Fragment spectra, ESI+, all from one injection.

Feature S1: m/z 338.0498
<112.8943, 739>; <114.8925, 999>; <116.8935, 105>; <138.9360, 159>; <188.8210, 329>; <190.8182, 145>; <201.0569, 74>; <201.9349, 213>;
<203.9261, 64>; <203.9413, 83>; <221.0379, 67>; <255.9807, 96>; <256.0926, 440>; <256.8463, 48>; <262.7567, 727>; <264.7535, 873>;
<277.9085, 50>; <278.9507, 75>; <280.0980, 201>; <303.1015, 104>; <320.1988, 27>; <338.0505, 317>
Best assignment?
Likely inorganic or metal-containing ion. It comes off at 23 s.

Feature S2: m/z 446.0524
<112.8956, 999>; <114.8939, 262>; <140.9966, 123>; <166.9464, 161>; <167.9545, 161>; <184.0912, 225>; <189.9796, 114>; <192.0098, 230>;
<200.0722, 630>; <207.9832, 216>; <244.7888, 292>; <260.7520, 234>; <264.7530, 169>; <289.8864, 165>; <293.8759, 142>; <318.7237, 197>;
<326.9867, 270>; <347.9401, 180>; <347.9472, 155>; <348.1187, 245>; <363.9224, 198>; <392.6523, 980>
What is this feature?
Likely inorganic or metal-containing ion. It comes off at 23 s.

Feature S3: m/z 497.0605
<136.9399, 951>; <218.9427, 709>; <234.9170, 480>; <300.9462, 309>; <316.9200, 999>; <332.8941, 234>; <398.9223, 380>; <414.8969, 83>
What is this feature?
Likely inorganic or metal-containing ion. It comes off at 24 s.

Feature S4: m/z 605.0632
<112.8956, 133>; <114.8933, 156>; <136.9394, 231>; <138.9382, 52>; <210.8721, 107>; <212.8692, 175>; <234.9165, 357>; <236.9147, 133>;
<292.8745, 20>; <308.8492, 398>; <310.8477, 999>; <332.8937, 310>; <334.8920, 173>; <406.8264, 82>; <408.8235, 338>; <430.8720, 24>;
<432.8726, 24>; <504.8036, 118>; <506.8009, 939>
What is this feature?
Likely inorganic or metal-containing ion. It comes off at 24 s.

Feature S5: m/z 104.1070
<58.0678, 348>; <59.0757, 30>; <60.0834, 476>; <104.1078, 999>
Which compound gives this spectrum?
Best ion formula, uncertain: C5H14NO+. A better scan would help confirm this. It comes off at 25 s.

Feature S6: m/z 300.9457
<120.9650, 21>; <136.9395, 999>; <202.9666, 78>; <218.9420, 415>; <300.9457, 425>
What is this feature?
Likely inorganic or metal-containing ion. It comes off at 25 s.

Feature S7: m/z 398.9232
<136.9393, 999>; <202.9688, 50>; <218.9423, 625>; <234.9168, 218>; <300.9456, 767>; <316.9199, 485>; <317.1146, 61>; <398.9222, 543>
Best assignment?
Likely inorganic or metal-containing ion. It comes off at 25 s.

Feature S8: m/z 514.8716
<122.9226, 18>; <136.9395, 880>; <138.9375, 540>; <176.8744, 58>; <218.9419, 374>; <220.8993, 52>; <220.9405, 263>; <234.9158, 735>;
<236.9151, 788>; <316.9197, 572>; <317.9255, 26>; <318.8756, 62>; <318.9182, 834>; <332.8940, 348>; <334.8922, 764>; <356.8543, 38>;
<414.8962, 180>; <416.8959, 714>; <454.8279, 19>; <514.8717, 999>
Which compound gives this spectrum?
Likely inorganic or metal-containing ion. It comes off at 25 s.

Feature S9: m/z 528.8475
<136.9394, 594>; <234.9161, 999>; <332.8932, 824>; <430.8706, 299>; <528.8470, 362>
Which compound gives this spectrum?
Likely inorganic or metal-containing ion. It comes off at 25 s.

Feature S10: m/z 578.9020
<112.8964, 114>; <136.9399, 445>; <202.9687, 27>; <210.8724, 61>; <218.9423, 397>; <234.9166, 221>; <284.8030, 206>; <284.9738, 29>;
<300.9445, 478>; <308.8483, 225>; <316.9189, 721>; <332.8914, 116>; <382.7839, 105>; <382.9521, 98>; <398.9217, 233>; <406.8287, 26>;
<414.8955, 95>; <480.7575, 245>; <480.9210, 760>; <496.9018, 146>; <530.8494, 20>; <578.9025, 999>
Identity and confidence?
Likely inorganic or metal-containing ion. It comes off at 26 s.

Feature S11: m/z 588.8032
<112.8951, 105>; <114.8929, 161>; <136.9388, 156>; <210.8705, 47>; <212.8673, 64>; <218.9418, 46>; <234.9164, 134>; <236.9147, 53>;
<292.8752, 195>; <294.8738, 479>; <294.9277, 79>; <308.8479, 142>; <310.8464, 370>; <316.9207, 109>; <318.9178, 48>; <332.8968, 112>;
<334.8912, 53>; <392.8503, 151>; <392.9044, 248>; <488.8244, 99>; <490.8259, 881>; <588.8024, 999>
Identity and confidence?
Likely inorganic or metal-containing ion. It comes off at 26 s.

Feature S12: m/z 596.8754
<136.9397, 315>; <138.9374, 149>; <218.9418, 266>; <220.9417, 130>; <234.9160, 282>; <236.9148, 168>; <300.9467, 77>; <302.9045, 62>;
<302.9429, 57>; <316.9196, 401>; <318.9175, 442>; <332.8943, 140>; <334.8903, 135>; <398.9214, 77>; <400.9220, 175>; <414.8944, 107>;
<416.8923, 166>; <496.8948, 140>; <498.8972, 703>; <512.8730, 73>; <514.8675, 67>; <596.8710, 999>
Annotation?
Likely inorganic or metal-containing ion. It comes off at 26 s.

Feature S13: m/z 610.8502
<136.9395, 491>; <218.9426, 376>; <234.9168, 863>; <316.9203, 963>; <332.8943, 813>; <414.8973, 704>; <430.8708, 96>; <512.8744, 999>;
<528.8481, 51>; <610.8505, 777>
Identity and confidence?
Likely inorganic or metal-containing ion. It comes off at 26 s.

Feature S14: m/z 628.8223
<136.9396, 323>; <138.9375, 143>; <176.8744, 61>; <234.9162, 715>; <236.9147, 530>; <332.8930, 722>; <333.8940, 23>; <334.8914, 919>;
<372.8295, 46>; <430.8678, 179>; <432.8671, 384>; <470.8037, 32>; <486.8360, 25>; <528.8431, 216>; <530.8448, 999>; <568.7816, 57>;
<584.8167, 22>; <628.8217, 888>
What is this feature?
Likely inorganic or metal-containing ion. It comes off at 26 s.

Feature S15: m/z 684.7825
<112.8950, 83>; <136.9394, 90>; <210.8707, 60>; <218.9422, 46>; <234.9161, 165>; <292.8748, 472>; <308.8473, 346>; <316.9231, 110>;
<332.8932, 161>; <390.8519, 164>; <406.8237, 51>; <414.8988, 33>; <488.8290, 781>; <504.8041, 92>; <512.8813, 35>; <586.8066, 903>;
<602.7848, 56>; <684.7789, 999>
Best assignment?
Likely inorganic or metal-containing ion. It comes off at 26 s.

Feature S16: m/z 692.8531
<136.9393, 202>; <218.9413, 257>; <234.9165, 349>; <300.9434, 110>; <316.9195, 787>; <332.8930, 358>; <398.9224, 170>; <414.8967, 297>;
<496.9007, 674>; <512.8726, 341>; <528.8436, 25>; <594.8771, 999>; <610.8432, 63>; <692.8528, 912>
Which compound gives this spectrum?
Likely inorganic or metal-containing ion. It comes off at 26 s.

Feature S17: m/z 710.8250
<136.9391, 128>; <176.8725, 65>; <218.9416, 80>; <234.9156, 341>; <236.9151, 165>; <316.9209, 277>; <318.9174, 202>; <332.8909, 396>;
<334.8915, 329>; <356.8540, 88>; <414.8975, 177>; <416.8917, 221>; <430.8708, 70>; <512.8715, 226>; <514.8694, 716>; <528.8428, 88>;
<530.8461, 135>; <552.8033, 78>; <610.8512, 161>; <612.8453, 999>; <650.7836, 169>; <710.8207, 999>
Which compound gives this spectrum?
Reads as salt cluster ion (C9H13O20PNa7K2+). It comes off at 27 s.

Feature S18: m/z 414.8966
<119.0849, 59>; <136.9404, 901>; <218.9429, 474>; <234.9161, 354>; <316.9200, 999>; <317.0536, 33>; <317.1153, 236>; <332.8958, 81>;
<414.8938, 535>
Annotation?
Likely inorganic or metal-containing ion. It comes off at 28 s.

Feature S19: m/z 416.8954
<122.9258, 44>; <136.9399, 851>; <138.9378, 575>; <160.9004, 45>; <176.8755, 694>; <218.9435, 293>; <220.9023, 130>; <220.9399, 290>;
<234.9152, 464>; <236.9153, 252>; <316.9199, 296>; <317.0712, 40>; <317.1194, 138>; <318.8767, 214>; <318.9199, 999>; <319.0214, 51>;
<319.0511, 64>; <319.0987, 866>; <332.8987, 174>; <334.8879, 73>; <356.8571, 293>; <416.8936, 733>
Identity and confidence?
Likely inorganic or metal-containing ion. It comes off at 29 s.

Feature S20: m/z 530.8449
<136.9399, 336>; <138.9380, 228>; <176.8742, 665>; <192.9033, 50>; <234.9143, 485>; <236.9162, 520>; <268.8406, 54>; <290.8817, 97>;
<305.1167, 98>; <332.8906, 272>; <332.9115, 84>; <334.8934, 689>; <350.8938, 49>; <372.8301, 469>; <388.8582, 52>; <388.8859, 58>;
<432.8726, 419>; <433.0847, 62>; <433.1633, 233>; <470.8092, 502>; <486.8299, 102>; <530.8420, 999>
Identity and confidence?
Likely inorganic or metal-containing ion. It comes off at 29 s.

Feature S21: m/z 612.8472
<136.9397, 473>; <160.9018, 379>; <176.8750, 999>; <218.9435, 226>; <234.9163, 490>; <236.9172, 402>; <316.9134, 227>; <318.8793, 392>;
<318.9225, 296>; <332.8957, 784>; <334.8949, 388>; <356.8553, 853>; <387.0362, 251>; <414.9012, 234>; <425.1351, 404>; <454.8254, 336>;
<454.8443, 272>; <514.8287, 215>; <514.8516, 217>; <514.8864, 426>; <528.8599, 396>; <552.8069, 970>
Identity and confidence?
Likely inorganic or metal-containing ion. It comes off at 29 s.

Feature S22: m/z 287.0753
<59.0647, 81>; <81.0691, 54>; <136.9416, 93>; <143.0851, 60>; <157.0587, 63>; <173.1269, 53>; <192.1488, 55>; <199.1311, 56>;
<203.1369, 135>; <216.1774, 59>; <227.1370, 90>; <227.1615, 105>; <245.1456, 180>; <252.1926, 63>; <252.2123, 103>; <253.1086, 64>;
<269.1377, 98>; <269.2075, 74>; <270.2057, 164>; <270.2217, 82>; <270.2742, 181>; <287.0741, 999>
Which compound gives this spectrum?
Fragments with one fitting formula: 81.0691 C6H9+. It comes off at 32 s.

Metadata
This injection: run type: pooled QC
Study: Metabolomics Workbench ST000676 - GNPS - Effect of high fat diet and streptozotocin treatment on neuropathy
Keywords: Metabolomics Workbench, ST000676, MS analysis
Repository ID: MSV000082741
